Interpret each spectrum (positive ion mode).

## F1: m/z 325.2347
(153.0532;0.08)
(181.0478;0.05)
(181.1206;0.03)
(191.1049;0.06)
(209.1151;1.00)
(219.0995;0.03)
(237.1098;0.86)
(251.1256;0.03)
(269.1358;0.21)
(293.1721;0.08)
The ion is C19H33O4+. A better scan would help confirm this. Some main peaks are unassigned, so the spectrum may be mixed. RT = 550 s

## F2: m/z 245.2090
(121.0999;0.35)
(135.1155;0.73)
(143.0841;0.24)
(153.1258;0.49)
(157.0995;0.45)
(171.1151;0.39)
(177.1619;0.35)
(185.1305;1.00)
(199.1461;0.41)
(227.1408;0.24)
Ion C14H29O3+, likely [M+H]+ of C14H28O3; structure open. Some main peaks are unassigned, so the spectrum may be mixed. RT = 552 s

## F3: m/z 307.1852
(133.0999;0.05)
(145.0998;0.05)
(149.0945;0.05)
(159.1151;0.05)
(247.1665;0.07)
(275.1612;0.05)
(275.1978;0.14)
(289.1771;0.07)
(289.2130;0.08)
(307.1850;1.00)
Not annotated. RT = 562 s

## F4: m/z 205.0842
(121.0272;0.09) C7H5O2+
(121.1000;0.14) C9H13+
(131.0842;0.06) C10H11+
(135.1154;0.14)
(145.0997;0.08)
(149.0218;1.00) C8H5O3+
(149.1312;0.09)
(159.1152;0.06)
(163.9824;0.05)
(205.0837;0.05) C12H13O3+ (precursor)
Ion C12H13O3+, likely [M+H]+ of C12H12O3; structure open. (p = 0.77). RT = 593 s

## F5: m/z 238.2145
(121.1000;0.22) C9H13+
(138.1263;0.81) C9H16N+
(220.2035;0.02)
(238.2140;1.00) C15H28NO+ (precursor)
Ion C15H28NO+, likely [M+H]+ of C15H27NO; structure open. (p = 0.87). RT = 595 s

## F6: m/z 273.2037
(121.1000;0.35) C9H13+
(129.0533;0.40) C6H9O3+
(143.0688;0.74) C7H11O3+
(159.1151;0.34) C12H15+
(161.0792;1.00) C7H13O4+
(163.1465;0.80) C12H19+
(173.1307;0.44) C13H17+
(255.1719;0.36)
(255.2079;0.37)
(259.1877;0.60) C14H27O4+
Best ion formula, uncertain: C15H29O4+. (p = 0.57). RT = 606 s

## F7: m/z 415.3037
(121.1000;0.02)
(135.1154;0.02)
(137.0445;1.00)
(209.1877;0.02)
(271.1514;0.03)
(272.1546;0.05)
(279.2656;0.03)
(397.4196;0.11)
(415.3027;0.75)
By mass alone: 137.0445 C5H5N4O+. Candidate ion formulas, none certain: C24H39N4O2+ (69% of fragment height). RT = 609 s

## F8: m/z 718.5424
(155.0324;0.09) C7H7O4+
(173.0427;0.09) C7H9O5+
(266.2815;0.12) C18H36N+
(284.2918;1.00) C18H38NO+
(326.3028;0.11) C20H40NO2+
(438.3177;0.09)
(456.3271;0.10) C25H46NO6+
(474.3382;0.63) C25H48NO7+
(528.4936;0.14) C32H66NO4+
(718.5396;0.67) C39H76NO10+ (precursor)
Best ion formula, uncertain: C39H76NO10+. (p = 0.53). RT = 620 s

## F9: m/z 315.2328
(133.0999;0.35) C10H13+
(135.1156;0.23) C10H15+
(137.0947;0.27) C9H13O+
(145.1035;0.25) C8H17S+
(147.1154;0.27) C11H15+
(161.1308;0.22) C12H17+
(217.1928;0.73) C16H25+
(235.2032;0.46) C16H27O+
(283.2060;0.35) C17H31OS+
(315.2312;1.00) C18H35O2S+ (precursor)
Ion C18H35O2S+, likely [M+H]+ of C18H34O2S; structure open. (p = 0.84). RT = 627 s

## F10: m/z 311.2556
(121.1000;0.14) C9H13+
(123.1156;0.18) C9H15+
(127.1105;0.15) C8H15O+
(135.1155;0.24) C10H15+
(149.1310;0.10) C11H17+
(153.1259;0.12) C10H17O+
(169.1206;0.75) C10H17O2+
(261.2187;0.17) C18H29O+
(279.2290;1.00) C18H31O2+
(311.2533;0.11) C19H35O3+ (precursor)
Likely the lipid FA 18:2;O methyl ester (C19H34O3, [M+H]+). (p = 0.86). RT = 638 s

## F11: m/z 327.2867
(121.1000;0.25) C9H13+
(123.1157;0.40) C9H15+
(133.0999;0.23) C10H13+
(135.1154;0.31) C10H15+
(137.1311;0.71) C10H17+
(149.1310;0.33) C11H17+
(163.1463;0.28) C12H19+
(197.1518;0.25) C12H21O2+
(263.1978;0.52)
(327.2859;1.00) C20H39O3+ (precursor)
Best ion formula, uncertain: C20H39O3+. (p = 0.84). RT = 642 s.
Structure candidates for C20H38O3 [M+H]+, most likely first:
  2-Oxophytanic acid, CC(C)CCCC(C)CCCC(C)CCCC(C)C(=O)C(=O)O (0.13)
  methyl (Z,12S)-12-methoxyoctadec-9-enoate, CCCCCCC(CC=CCCCCCCCC(=O)OC)OC (0.04)
  none of these (0.83)

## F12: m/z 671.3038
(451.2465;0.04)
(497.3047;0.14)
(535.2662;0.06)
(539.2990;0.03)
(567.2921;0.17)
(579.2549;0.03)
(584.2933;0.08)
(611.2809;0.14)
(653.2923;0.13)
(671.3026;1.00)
Precursor loses H2O to 653.2923, C2H4O2 to 611.2809. Candidate ion formulas, none certain: C33H51O12S+ (90% of fragment height); C36H48ClN2O8+ (90% of fragment height). RT = 655 s

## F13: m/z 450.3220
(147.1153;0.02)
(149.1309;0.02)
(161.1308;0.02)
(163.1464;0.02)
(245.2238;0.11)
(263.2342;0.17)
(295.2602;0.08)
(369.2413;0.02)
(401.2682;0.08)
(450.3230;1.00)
By mass alone: 163.1464 C12H19+, 161.1308 C12H17+, 149.1309 C11H17+, 147.1153 C11H15+. RT = 671 s

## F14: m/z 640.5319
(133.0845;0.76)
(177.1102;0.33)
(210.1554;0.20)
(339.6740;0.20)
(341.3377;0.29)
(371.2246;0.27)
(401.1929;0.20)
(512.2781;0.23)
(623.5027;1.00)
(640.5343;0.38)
By mass alone: 133.0845 C6H13O3+. RT = 765 s

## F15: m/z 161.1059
(120.9635;0.01)
(133.0632;0.02)
(133.0997;0.01)
(137.9662;0.07)
(142.9717;0.02)
(143.9796;0.02)
(145.0746;0.02) C9H9N2+
(146.0824;0.30) C9H10N2+•
(159.0899;0.01)
(161.1056;1.00) C10H13N2+ (precursor)
Ion C10H13N2+, likely [M+H]+ of C10H12N2; structure open. (p = 0.76). RT = 831 s

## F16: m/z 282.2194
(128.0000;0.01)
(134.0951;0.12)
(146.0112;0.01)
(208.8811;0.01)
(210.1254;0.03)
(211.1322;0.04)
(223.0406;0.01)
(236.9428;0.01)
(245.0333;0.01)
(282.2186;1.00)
By mass alone: 134.0951 C9H12N+. Candidate ion formulas, none certain: C20H28N+ (37% of fragment height). RT = 907 s

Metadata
Listed for the study as a whole: Synechococcus, environmental samples
MS platform: Orbitrap Fusion
Preparation in this study: Solid-phase extraction (PPL) of marine DOM; LC-MS/MS in positive mode on an Orbitrap Fusion.
Study design: Interlaboratory comparison of LC-MS analysis of marine dissolved organic matter and algal extracts. Samples include an algal extract, a marine DOM sample and dilutions of the algal extract in the marine DOM matrix, measured in positive mode.
Method: positive mode MS2, Orbitrap Fusion
Material: algal extract diluted in marine DOM
Data set: DOM Interlab-LCMS 2021 - lab20
Keywords: DOM, Inter-Lab study
